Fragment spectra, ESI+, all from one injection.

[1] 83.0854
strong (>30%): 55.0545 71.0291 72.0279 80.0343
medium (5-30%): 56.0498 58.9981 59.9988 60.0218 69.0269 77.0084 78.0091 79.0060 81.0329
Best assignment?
Composition C6H11+; not identified further. A better scan would help confirm this. Much of the strong signal is not assigned to this ion. Retention time: 1.2 min.

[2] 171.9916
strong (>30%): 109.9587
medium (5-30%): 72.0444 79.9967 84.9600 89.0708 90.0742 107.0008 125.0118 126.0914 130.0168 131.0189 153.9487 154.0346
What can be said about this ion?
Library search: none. No confident formula. Retention time: 1.3 min.

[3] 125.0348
strong (>30%): 69.0448 [C3H5N2+ (loss of C2O2)] 97.0286 97.0396 [C4H5N2O+ (loss of CO)] 125.0345 [C5H5N2O2+ (precursor)]
medium (5-30%): 55.9347 70.0287 [C3H4NO+ (loss of C2HNO)] 79.0179 97.0761 113.0343
weak (<5%): 69.0699 96.0680 97.0078 98.9842 107.0431
Annotation?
Likely formula C5H4N2O2 ([M+H]+, ion C5H5N2O2+). Estimated probability 0.86. Retention time: 1.8 min.

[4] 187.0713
strong (>30%): 76.0393 [C2H6NO2+] 84.0444 [C4H6NO+]
medium (5-30%): 88.0216 144.9594 187.0721 [C7H11N2O4+ (precursor)]
Which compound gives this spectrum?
Likely formula C7H10N2O4 ([M+H]+, ion C7H11N2O4+). A better scan would help confirm this. Estimated probability 0.89. Retention time: 1.8 min.
Possible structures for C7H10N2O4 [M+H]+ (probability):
- 0.06 2,3-dihydroxy-3-(1-methylimidazol-4-yl)propanoic acid, Cn1cnc(C(O)C(O)C(=O)O)c1
- 0.04 Pyroglutamylglycine, O=C(O)CNC(=O)C1CCC(O)=N1
- 0.90 none of these

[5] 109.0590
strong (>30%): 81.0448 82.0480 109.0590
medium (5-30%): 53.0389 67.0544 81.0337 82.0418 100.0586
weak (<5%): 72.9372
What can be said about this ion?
Composition C5H6N3+; not identified further. What was isolated is the M+1 isotope of that ion. Retention time: 1.9 min.

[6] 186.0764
strong (>30%): 126.0551 [C6H8NO2+ (loss of C2H4O2)] 138.0551 [C7H8NO2+ (loss of CH4O2)] 140.0706 [C7H10NO2+ (loss of CH2O2)] 144.0655 [C6H10NO3+ (loss of C2H2O)] 186.0762 [C8H12NO4+ (precursor)]
medium (5-30%): 84.0444 [C4H6NO+] 96.0444 [C5H6NO+ (loss of C3H6O3)] 98.0603 [C5H8NO+ (loss of C3H4O3)] 110.0711 127.0388 [C6H7O3+ (loss of C2H5NO)] 158.0812 [C7H12NO3+ (loss of CO)] 168.0654 [C8H10NO3+ (loss of H2O)]
weak (<5%): 60.0446 [C2H6NO+] 112.0763 [C6H10NO+ (loss of C2H2O3)]
What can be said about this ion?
Ion formula probably C8H12NO4+. A better scan would help confirm this. Estimated probability 0.74. Retention time: 1.9 min.

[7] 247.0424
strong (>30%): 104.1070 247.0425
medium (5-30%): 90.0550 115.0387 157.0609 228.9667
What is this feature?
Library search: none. No confident formula. Low-mass fragments fit 115.0387 C5H7O3+. Retention time: 2.0 min.

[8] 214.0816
strong (>30%): 110.0712 [C5H8N3+] 168.0768 [C7H10N3O2+ (loss of CH2O2)] 214.0825 [C8H12N3O4+ (precursor)]
medium (5-30%): 55.9347 74.0310 95.0491 [C6H7O+] 139.9476 141.0002 156.0769 [C6H10N3O2+ (loss of C2H2O2)] 158.0271 183.9126 196.0587 201.9223 203.9387
Which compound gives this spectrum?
Likely formula C8H11N3O4 ([M+H]+, ion C8H12N3O4+). Estimated probability 0.75. Retention time: 2.0 min.
Possible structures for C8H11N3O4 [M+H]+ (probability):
- 0.17 3-(1H-imidazol-5-yl)-2-(methoxycarbonylamino)propanoic acid, COC(=O)NC(Cc1cnc[nH]1)C(=O)O
- 0.11 O=C(CO)NC(Cc1cnc[nH]1)C(=O)O (in silico)
- 0.72 none of these

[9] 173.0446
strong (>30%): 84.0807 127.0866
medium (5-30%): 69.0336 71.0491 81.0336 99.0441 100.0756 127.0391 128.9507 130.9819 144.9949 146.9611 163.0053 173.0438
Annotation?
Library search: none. No confident formula. Precursor loses CH2O2 to 127.0391, C2H2O3 to 99.0441. Low-mass fragments fit 127.0391 C6H7O3+, 99.0441 C5H7O2+, 81.0336 C5H5O+, 71.0491 C4H7O+, 69.0336 C4H5O+. Retention time: 2.0 min.

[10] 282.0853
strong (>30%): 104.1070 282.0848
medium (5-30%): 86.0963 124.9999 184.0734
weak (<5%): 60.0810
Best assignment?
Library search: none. No confident formula. Low-mass fragments fit 104.1070 C5H14NO+, 86.0963 C5H12N+. Commonly read as 104.1070 (choline), though other structures fit. Retention time: 2.5 min.

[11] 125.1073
strong (>30%): 125.1072 [C7H13N2+ (precursor)]
medium (5-30%): 70.0652 [C4H8N+ (loss of C3H5N)] 82.0651 [C5H8N+ (loss of C2H5N)] 96.0807 [C6H10N+ (loss of CH3N)] 97.0760 [C5H9N2+ (loss of C2H4)] 110.0474
weak (<5%): 68.0496 [C4H6N+ (loss of C3H7N)] 69.0448 [C3H5N2+ (loss of C4H8)] 80.0494 [C5H6N+ (loss of C2H7N)] 94.0651 [C6H8N+ (loss of CH5N)] 97.0285 97.0396 100.0391 109.0396
Annotation?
Composition C7H13N2+; not identified further. Class: Azepanes. Estimated probability 1.00. Retention time: 2.6 min.

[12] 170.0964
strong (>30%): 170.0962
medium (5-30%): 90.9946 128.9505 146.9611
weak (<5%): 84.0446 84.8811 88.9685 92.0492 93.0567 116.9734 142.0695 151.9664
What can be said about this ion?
Composition C12H12N+; not identified further. Retention time: 2.9 min.

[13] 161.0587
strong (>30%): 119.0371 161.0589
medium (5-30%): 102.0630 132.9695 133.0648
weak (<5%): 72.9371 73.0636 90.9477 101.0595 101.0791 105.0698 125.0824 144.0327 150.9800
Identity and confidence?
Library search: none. No confident formula. Precursor loses CO to 133.0648. Low-mass fragments fit 125.0824 C5H9N4+, 105.0698 C8H9+. Retention time: 4.4 min.

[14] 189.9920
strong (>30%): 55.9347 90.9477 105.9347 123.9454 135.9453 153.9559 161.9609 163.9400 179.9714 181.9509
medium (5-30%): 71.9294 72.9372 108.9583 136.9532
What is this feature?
Reads as inorganic or metal-containing ion. Estimated probability 0.65. Retention time: 6.6 min.

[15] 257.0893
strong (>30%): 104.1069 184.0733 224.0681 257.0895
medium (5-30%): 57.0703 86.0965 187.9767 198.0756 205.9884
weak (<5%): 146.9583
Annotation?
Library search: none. Tentative formulas, best first: C7H18N2O6P+ (80% of fragment height); C12H14N2NaO3+ (80% of fragment height). Low-mass fragments fit 104.1069 C5H14NO+, 86.0965 C5H12N+, 57.0703 C4H9+. Commonly read as 104.1069 (choline), though other structures fit. Retention time: 6.7 min.

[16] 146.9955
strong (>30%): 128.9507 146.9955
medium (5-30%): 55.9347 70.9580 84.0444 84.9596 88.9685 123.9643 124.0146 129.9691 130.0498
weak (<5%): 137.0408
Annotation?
Ion formula probably C4H4ClN2O2+. The call may need more than this one scan. Retention time: 6.7 min.

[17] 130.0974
strong (>30%): 60.0559 70.0652 [C4H8N+ (loss of CH4N2O)] 71.0492 [C4H7O+ (loss of CH5N3)] 84.0443 [C4H6NO+ (loss of CH6N2)] 84.0808 97.0076 130.0974 [C5H12N3O+ (precursor)]
medium (5-30%): 55.9346 56.9351 70.9418 88.0758 [C4H10NO+ (loss of CH2N2)] 88.9526 120.0237 125.9611
What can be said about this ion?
Ion formula probably C5H12N3O+. The call may need more than this one scan. Estimated probability 0.83. Retention time: 8.0 min.
Possible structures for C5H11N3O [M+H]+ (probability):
- 0.17 4-guanidinobutanal, N=C(N)NCCCC=O
- 0.03 2-hydroxypyrrolidine-1-carboximidamide, N=C(N)N1CCCC1O
- 0.80 none of these

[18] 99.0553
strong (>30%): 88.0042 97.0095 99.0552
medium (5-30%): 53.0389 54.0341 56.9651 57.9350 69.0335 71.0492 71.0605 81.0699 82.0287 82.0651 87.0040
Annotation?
Composition C4H7N2O+; not identified further. A better scan would help confirm this. Retention time: 8.1 min.

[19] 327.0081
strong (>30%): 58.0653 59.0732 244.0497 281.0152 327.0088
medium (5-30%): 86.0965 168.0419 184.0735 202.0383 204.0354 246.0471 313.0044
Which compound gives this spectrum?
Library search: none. Tentative formulas, best first: C7H16KN2O6S2+ (77% of fragment height). Low-mass fragments fit 86.0965 C5H12N+, 58.0653 C3H8N+. Retention time: 8.3 min.

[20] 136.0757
strong (>30%): 91.0542 [C7H7+ (loss of CH3NO)] 119.0491 [C8H7O+ (loss of NH3)] 136.0756 [C8H10NO+ (precursor)]
medium (5-30%): 55.9346 76.9328 117.9596 118.0651 [C8H8N+ (loss of H2O)]
What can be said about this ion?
Composition C8H10NO+; not identified further. A better scan would help confirm this. Estimated probability 0.98. Retention time: 8.3 min.

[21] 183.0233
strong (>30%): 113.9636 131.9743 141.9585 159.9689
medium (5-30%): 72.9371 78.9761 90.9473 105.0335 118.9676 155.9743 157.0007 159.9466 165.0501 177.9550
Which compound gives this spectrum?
Reads as inorganic or metal-containing ion. Estimated probability 0.80. Retention time: 8.4 min.

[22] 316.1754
strong (>30%): 58.0654 [C3H8N+] 316.1750 [C15H26NO6+ (precursor)]
medium (5-30%): 85.0284 [C4H5O2+] 123.1169 [C9H15+] 137.0594 [C8H9O2+] 140.1429 [C9H18N+] 155.0706 [C8H11O3+] 224.9734 257.1020 [C12H17O6+ (loss of C3H9N)]
weak (<5%): 159.8449 230.1850 239.0909 [C12H15O5+ (loss of C3H11NO)]
Which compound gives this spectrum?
A weak lead: CAR 8:2;O2, C15H25NO6, [M+H]+. Estimated probability 0.55. Retention time: 8.4 min.

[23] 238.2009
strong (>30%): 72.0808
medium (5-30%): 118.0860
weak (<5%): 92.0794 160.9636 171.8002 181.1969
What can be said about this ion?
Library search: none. No confident formula. Retention time: 9.4 min.

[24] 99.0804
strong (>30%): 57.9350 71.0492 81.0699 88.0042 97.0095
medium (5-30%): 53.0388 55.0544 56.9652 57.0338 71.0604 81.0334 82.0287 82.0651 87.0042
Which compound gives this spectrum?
Likely formula C6H10O ([M+H]+, ion C6H11O+). Retention time: 9.8 min.

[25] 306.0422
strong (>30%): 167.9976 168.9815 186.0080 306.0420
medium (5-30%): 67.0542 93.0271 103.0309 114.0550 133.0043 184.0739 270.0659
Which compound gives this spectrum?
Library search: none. No confident formula. Precursor loses HCl to 270.0659. Low-mass fragments fit 67.0542 C5H7+. Retention time: 10.5 min.

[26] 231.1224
strong (>30%): 73.0648 [C4H9O+] 85.0648 [C5H9O+]
medium (5-30%): 57.0701 [C4H9+] 84.0446 86.0965 92.0826 98.0179 118.0052 231.1219 [C11H19O5+ (precursor)]
What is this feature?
Ion formula probably C11H19O5+. Estimated probability 0.54. Retention time: 10.7 min.

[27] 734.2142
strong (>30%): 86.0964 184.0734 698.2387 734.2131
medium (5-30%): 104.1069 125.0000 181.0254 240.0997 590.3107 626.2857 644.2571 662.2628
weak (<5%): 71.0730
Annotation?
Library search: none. No confident formula. Precursor loses HCl to 698.2387. Low-mass fragments fit 104.1069 C5H14NO+, 86.0964 C5H12N+. Retention time: 13.1 min.

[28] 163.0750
strong (>30%): 105.0335 [C7H5O+ (loss of C3H6O)] 145.0649 [C10H9O+ (loss of H2O)] 163.0753 [C10H11O2+ (precursor)]
medium (5-30%): 107.0857 [C8H11+ (loss of C2O2)] 112.9668 117.0698 [C9H9+ (loss of CH2O2)] 121.9568
weak (<5%): 71.9402 121.1009
Identity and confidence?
Likely formula C10H10O2 ([M+H]+, ion C10H11O2+). Estimated probability 0.77. Retention time: 13.5 min.
Possible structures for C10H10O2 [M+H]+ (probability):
- 0.06 Benzoylacetone, CC(=O)CC(=O)c1ccccc1
- 0.03 4-oxo-4-phenylbutanal, O=CCCC(=O)c1ccccc1
- 0.03 Allyl benzoate, C=CCOC(=O)c1ccccc1
- 0.88 none of these

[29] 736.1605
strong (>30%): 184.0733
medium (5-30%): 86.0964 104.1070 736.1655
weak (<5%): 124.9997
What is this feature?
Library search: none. No confident formula. Low-mass fragments fit 104.1070 C5H14NO+, 86.0964 C5H12N+. Retention time: 13.5 min.

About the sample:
Species: Homo sapiens
Preparation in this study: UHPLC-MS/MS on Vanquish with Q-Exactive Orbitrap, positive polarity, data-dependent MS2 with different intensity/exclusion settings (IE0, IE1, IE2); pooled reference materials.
Sample metadata: method: LC-MS/MS positive, data-dependent MS2 setting IE1; material: serum
Dataset: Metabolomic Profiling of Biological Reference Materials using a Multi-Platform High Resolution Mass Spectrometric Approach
